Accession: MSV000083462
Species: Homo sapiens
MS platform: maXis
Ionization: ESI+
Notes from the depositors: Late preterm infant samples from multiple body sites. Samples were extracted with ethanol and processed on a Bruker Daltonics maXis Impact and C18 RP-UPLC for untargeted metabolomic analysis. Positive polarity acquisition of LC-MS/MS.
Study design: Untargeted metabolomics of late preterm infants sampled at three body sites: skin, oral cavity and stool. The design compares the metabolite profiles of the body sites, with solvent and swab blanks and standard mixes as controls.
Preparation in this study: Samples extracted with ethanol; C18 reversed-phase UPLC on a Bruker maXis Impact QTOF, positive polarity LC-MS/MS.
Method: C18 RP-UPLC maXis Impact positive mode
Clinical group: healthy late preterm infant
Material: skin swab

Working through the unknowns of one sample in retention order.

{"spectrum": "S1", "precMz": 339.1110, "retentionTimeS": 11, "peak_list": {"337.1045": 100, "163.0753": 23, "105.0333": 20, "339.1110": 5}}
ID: [M+Na]+ of C18H18O5, probably Diethylene glycol dibenzoate, O=C(OCCOCCOC(=O)c1ccccc1)c1ccccc1. What was isolated is the M+2 isotope of that ion. Confidence 0.72.

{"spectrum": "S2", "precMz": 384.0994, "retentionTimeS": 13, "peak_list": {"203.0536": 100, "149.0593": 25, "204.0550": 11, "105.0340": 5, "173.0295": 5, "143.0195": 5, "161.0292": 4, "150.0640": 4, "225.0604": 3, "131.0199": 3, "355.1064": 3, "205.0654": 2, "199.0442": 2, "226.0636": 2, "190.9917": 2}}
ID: No annotation.

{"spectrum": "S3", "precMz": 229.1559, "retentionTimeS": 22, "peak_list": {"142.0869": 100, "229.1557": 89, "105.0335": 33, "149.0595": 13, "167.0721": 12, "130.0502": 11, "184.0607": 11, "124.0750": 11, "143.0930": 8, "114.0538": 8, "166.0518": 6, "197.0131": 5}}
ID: Composition C11H21N2O3+; not identified further. This scan alone may not settle the call. Confidence 0.96.
Assigned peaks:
- 105.0335 = C7H5O+ (loss of C4H16N2O2)
- 114.0538 = C5H8NO2+ (loss of C6H13NO)
- 124.0750 = C7H10NO+ (loss of C4H11NO2)
- 130.0502 = C5H8NO3+ (loss of C6H13N)
- 142.0869 = C7H12NO2+ (loss of C4H9NO)
- 229.1557 = precursor
Structure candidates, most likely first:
- Tmap, CC(C(=O)N1CCCC1C(=O)[O-])[N+](C)(C)C as [M]+ 0.30
- C[N+](C)(C)CCC(=O)N1CCCC1C(=O)O as [M]+ (in silico) 0.03
- something else 0.67

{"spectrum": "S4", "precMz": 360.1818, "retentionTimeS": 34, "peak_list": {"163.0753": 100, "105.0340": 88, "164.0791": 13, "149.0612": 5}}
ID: Tentatively Di(propylene glycol) dibenzoate, CC(COCC(C)OC(=O)c1ccccc1)OC(=O)c1ccccc1 (C20H22O5, [M+NH4]+). Confidence 0.63.
Assigned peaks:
- 105.0340 = C7H5O+
- 149.0612 = C9H9O2+
- 163.0753 = C10H11O2+ (loss of C10H15NO3)
Structure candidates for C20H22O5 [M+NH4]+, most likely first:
- Di(propylene glycol) dibenzoate, CC(COCC(C)OC(=O)c1ccccc1)OC(=O)c1ccccc1 0.63
- 2-(2-benzoyloxypropoxy)propyl benzoate, CC(COC(=O)c1ccccc1)OCC(C)OC(=O)c1ccccc1 0.14
- 2-(1-benzoyloxypropan-2-yloxy)propyl benzoate, CC(COC(=O)c1ccccc1)OC(C)COC(=O)c1ccccc1 0.06
- 3-(3-benzoyloxypropoxy)propyl benzoate, O=C(OCCCOCCCOC(=O)c1ccccc1)c1ccccc1 0.04
- something else 0.13

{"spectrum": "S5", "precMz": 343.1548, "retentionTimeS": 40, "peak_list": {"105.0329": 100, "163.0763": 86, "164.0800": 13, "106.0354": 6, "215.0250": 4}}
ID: Tentatively Di(propylene glycol) dibenzoate, CC(COCC(C)OC(=O)c1ccccc1)OC(=O)c1ccccc1 (C20H22O5, [M+H]+). Confidence 0.61.
Assigned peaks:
- 105.0329 = C7H5O+
- 163.0763 = C10H11O2+ (loss of C10H12O3)
Structure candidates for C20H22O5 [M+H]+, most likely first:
- Di(propylene glycol) dibenzoate, CC(COCC(C)OC(=O)c1ccccc1)OC(=O)c1ccccc1 0.61
- 2-(2-benzoyloxypropoxy)propyl benzoate, CC(COC(=O)c1ccccc1)OCC(C)OC(=O)c1ccccc1 0.11
- 3-(3-benzoyloxypropoxy)propyl benzoate, O=C(OCCCOCCCOC(=O)c1ccccc1)c1ccccc1 0.10
- 2-(1-benzoyloxypropan-2-yloxy)propyl benzoate, CC(COC(=O)c1ccccc1)OC(C)COC(=O)c1ccccc1 0.09
- something else 0.09

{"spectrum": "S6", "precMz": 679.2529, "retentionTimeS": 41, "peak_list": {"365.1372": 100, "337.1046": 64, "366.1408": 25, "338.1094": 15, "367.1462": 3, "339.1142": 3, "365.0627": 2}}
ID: Candidate ion formulas, none certain: C40H39O10+ (100% of fragment height).

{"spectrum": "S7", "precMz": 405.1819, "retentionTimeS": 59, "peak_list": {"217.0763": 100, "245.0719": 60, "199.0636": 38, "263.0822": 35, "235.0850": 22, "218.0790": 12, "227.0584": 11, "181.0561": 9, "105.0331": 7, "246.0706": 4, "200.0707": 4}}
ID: Candidate ion formulas, none certain: C24H25N2O4+ (94% of fragment height).

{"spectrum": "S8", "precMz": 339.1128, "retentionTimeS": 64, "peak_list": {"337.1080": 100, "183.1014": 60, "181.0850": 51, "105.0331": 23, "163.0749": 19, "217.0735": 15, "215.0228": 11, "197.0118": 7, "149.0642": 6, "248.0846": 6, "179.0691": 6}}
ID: Tentatively Diethylene glycol dibenzoate, O=C(OCCOCCOC(=O)c1ccccc1)c1ccccc1 (C18H18O5, [M+Na]+). What was isolated is the M+2 isotope of that ion. Confidence 0.61.

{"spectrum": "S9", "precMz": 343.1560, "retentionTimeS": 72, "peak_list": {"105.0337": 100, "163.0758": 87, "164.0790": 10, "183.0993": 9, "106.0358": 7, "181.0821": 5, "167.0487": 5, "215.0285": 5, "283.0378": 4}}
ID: Tentatively Di(propylene glycol) dibenzoate, CC(COCC(C)OC(=O)c1ccccc1)OC(=O)c1ccccc1 (C20H22O5, [M+H]+). Confidence 0.60.
Assigned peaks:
- 105.0337 = C7H5O+
- 163.0758 = C10H11O2+ (loss of C10H12O3)
- 167.0487 = C12H7O+ (loss of C8H16O4)
Structure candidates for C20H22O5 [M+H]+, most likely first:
- Di(propylene glycol) dibenzoate, CC(COCC(C)OC(=O)c1ccccc1)OC(=O)c1ccccc1 0.60
- 2-(2-benzoyloxypropoxy)propyl benzoate, CC(COC(=O)c1ccccc1)OCC(C)OC(=O)c1ccccc1 0.11
- 3-(3-benzoyloxypropoxy)propyl benzoate, O=C(OCCCOCCCOC(=O)c1ccccc1)c1ccccc1 0.10
- 2-(1-benzoyloxypropan-2-yloxy)propyl benzoate, CC(COC(=O)c1ccccc1)OC(C)COC(=O)c1ccccc1 0.09
- something else 0.10

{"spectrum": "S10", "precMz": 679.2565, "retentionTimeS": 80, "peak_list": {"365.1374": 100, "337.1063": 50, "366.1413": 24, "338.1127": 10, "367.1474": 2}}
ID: Candidate ion formulas, none certain: C33H43O15+ (100% of fragment height); C31H44NaO15+ (100% of fragment height).

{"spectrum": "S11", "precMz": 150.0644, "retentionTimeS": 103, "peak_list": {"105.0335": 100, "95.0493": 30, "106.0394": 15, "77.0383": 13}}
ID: C7H8N3O+; most likely C7H7N3O as [M+H]+. No structure assigned.

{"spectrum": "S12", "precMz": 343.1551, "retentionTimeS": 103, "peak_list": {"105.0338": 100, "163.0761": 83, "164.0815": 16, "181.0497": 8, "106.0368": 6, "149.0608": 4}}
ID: Tentatively Di(propylene glycol) dibenzoate, CC(COCC(C)OC(=O)c1ccccc1)OC(=O)c1ccccc1 (C20H22O5, [M+H]+). Confidence 0.60.
Assigned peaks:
- 105.0338 = C7H5O+
- 149.0608 = C9H9O2+ (loss of C11H14O3)
- 163.0761 = C10H11O2+ (loss of C10H12O3)
- 181.0497 = C9H9O4+ (loss of C11H14O)
Structure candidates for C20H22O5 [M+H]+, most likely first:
- Di(propylene glycol) dibenzoate, CC(COCC(C)OC(=O)c1ccccc1)OC(=O)c1ccccc1 0.60
- 2-(2-benzoyloxypropoxy)propyl benzoate, CC(COC(=O)c1ccccc1)OCC(C)OC(=O)c1ccccc1 0.11
- 3-(3-benzoyloxypropoxy)propyl benzoate, O=C(OCCCOCCCOC(=O)c1ccccc1)c1ccccc1 0.10
- 2-(1-benzoyloxypropan-2-yloxy)propyl benzoate, CC(COC(=O)c1ccccc1)OC(C)COC(=O)c1ccccc1 0.09
- something else 0.10

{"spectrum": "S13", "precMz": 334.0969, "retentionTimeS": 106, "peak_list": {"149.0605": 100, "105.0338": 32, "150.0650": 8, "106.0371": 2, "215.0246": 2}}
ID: Not annotated.

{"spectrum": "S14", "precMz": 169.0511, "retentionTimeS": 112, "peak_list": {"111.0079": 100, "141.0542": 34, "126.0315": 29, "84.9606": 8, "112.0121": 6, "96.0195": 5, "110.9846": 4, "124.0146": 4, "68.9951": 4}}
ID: Tentatively 2,6-Dimethoxyquinone, COC1=CC(=O)C=C(OC)C1=O (C8H8O4, [M+H]+). Confidence 0.60.
Assigned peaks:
- 111.0079 = C5H3O3+ (loss of C3H6O)
- 141.0542 = C7H9O3+ (loss of CO)
Structure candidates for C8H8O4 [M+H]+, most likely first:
- 2,6-Dimethoxyquinone, COC1=CC(=O)C=C(OC)C1=O 0.60
- 2,5-Dimethoxy-1,4-benzoquinone, COC1=CC(=O)C(OC)=CC1=O 0.14
- 4,5-dimethoxycyclohexa-3,5-diene-1,2-dione, COC1=CC(=O)C(=O)C=C1OC 0.05
- 3,5-dimethoxycyclohexa-3,5-diene-1,2-dione, COC1=CC(=O)C(=O)C(OC)=C1 0.04
- something else 0.17

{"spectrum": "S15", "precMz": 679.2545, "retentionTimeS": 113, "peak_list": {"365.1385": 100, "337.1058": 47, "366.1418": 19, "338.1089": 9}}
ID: Candidate ion formulas, none certain: C40H39O10+ (95% of fragment height).

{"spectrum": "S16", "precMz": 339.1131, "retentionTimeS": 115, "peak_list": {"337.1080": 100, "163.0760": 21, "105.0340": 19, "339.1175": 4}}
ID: Tentatively Diethylene glycol dibenzoate, O=C(OCCOCCOC(=O)c1ccccc1)c1ccccc1 (C18H18O5, [M+Na]+). What was isolated is the M+2 isotope of that ion. Confidence 0.61.
